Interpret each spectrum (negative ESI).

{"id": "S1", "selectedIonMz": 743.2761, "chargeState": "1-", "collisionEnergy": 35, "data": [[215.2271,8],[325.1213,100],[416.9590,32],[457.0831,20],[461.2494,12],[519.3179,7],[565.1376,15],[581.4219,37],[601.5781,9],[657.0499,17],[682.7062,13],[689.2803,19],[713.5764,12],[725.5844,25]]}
Best ion formula, uncertain: C34H47O18-. This scan alone may not settle the call. RT = 41.7 min

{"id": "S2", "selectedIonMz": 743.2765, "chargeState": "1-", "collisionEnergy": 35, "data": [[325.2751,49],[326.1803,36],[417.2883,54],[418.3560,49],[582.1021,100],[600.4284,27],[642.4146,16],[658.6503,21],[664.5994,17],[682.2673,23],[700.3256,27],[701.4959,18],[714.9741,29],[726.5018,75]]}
Best ion formula, uncertain: C34H47O18-. This scan alone may not settle the call. Some main peaks are unassigned, so the spectrum may be mixed. RT = 41.7 min

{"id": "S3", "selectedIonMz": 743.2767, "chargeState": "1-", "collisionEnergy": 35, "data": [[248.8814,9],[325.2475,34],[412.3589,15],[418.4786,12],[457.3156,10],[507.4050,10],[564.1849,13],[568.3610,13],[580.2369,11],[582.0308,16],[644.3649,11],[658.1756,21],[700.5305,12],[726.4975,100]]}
Best ion formula, uncertain: C34H47O18-. This scan alone may not settle the call. Some main peaks are unassigned, so the spectrum may be mixed. RT = 41.8 min

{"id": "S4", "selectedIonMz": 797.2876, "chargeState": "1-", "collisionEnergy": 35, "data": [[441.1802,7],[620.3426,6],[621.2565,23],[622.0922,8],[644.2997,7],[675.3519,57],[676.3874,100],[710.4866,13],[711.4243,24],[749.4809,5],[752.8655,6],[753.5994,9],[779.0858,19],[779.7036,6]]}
Best ion formula, uncertain: C37H49O19-. Some main peaks are unassigned, so the spectrum may be mixed. RT = 41.8 min

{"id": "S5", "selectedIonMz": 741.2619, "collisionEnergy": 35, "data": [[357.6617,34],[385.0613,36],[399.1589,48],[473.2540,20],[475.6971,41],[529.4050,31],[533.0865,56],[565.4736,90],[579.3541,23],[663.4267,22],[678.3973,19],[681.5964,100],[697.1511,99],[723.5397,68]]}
Best ion formula, uncertain: C34H45O18-. This scan alone may not settle the call. Some main peaks are unassigned, so the spectrum may be mixed. RT = 41.8 min

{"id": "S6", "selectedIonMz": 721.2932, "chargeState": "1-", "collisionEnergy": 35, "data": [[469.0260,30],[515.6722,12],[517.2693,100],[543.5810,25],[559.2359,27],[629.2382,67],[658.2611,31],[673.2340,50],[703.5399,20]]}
Ranked ion formulas (unconfirmed): C33H45N4O14-, score 0.11. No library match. RT = 41.9 min

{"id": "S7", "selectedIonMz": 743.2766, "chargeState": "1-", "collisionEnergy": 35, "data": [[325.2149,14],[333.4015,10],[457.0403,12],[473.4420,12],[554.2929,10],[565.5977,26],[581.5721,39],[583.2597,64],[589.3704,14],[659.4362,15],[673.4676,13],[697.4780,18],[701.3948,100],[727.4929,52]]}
Best ion formula, uncertain: C34H47O18-. Some main peaks are unassigned, so the spectrum may be mixed. RT = 41.9 min

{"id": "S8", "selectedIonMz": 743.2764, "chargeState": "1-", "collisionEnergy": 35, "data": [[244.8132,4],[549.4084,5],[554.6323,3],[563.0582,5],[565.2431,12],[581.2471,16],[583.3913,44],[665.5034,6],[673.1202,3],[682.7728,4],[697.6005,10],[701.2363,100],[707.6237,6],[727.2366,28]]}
Best ion formula, uncertain: C34H47O18-. RT = 42.0 min

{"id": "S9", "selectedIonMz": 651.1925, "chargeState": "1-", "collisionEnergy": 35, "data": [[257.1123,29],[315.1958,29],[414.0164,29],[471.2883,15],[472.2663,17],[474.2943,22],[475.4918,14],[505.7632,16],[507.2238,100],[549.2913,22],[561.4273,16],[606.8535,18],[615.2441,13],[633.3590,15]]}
Best ion formula, uncertain: C30H35O16-. This scan alone may not settle the call. Some main peaks are unassigned, so the spectrum may be mixed. RT = 42.1 min

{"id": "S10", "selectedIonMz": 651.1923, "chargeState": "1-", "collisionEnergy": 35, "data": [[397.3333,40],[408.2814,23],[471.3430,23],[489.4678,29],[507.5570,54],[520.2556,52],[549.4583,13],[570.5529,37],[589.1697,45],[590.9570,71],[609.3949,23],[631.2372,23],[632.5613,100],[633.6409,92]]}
Best ion formula, uncertain: C30H35O16-. This scan alone may not settle the call. Some main peaks are unassigned, so the spectrum may be mixed. RT = 42.1 min

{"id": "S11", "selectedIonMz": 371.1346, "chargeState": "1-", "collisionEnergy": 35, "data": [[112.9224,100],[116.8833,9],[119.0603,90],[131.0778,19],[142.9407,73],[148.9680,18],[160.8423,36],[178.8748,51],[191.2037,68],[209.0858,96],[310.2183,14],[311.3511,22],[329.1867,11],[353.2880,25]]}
Best ion formula, uncertain: C17H23O9-. Some main peaks are unassigned, so the spectrum may be mixed. RT = 42.1 min

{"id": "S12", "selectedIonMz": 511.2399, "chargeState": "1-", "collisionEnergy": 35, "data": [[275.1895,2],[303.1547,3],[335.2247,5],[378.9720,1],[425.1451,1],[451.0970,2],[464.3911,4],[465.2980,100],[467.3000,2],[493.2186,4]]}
Best ion formula, uncertain: C22H39O13-. This scan alone may not settle the call. Some main peaks are unassigned, so the spectrum may be mixed. RT = 42.1 min

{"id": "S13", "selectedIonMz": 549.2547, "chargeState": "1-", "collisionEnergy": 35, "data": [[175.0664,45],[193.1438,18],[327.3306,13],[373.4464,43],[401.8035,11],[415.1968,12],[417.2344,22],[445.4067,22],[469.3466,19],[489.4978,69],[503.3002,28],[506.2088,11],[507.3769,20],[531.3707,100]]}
Best ion formula, uncertain: C25H41O13-. Some main peaks are unassigned, so the spectrum may be mixed. RT = 42.2 min

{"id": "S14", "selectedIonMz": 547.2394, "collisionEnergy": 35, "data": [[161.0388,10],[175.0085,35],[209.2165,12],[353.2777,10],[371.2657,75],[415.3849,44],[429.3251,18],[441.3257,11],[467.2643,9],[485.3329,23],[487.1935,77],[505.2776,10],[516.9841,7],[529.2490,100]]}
Best ion formula, uncertain: C25H39O13-. Another ion of the same compound would help confirm this. Some main peaks are unassigned, so the spectrum may be mixed. RT = 42.4 min

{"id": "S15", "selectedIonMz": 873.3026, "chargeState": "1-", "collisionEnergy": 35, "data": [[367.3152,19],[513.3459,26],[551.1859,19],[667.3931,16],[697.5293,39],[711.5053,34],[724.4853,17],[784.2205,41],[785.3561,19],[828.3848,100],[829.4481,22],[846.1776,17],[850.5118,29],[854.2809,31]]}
Best ion formula, uncertain: C39H53O22-. Some main peaks are unassigned, so the spectrum may be mixed. RT = 42.4 min

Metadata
Listed for the study as a whole: Petroselinum crispum, blank sample
Mass spectrometer: LTQ-FT (Thermo Fisher Scientific)
Sample: treatment: cultivation shelf grown; cultivar: Paramount; tissue: shoot
Data set: LC-MS analysis of parsley
